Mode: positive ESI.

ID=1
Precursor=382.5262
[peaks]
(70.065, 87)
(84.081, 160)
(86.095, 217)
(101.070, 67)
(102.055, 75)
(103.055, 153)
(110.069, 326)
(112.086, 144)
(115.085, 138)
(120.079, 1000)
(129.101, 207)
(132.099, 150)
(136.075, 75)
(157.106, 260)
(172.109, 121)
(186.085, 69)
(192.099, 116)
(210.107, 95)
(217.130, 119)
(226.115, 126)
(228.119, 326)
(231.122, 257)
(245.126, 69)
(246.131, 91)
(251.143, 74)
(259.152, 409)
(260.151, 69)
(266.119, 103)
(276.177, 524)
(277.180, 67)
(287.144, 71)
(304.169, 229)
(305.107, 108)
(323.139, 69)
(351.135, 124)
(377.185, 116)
Small ions: 103.055 C8H7+, 102.055 C4H8NO2+, 84.081 C5H10N+, 70.065 C4H8N+. Possible markers: 84.081 (lysine or pipecolate immonium). No confident formula. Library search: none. Retention 3.5 min.

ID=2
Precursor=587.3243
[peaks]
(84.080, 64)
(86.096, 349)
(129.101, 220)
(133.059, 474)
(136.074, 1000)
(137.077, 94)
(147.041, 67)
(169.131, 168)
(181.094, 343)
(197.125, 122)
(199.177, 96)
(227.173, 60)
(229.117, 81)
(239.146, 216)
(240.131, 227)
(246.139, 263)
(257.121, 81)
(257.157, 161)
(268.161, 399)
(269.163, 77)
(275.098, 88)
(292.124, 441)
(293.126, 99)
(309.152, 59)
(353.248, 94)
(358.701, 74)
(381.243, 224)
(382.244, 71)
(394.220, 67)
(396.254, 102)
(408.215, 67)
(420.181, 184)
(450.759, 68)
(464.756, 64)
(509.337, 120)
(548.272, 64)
Small ions: 86.096 C5H12N+, 84.080 C5H10N+. Possible markers: 86.096 (leucine or isoleucine immonium). No confident formula. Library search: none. Retention 3.5 min.

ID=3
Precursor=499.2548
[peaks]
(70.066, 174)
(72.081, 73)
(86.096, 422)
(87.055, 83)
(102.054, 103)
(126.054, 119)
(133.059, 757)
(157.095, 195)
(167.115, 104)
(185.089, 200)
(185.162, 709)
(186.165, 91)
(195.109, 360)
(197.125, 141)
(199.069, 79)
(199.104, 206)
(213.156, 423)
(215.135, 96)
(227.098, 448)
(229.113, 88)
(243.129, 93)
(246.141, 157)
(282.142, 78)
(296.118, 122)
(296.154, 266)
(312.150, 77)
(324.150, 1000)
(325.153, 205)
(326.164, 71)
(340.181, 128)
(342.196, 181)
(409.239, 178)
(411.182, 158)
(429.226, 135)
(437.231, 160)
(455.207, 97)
Small ions: 87.055 C3H7N2O+, 86.096 C5H12N+, 72.081 C4H10N+, 70.066 C4H8N+. Possible markers: 86.096 (leucine or isoleucine immonium), 70.066 (proline immonium). No confident formula. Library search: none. Retention 3.6 min.

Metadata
Source given for the study: food metagenome
Acquired on: maXis
Method: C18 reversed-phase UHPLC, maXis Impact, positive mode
Material: yogurt
Extract: ethanol
Dataset: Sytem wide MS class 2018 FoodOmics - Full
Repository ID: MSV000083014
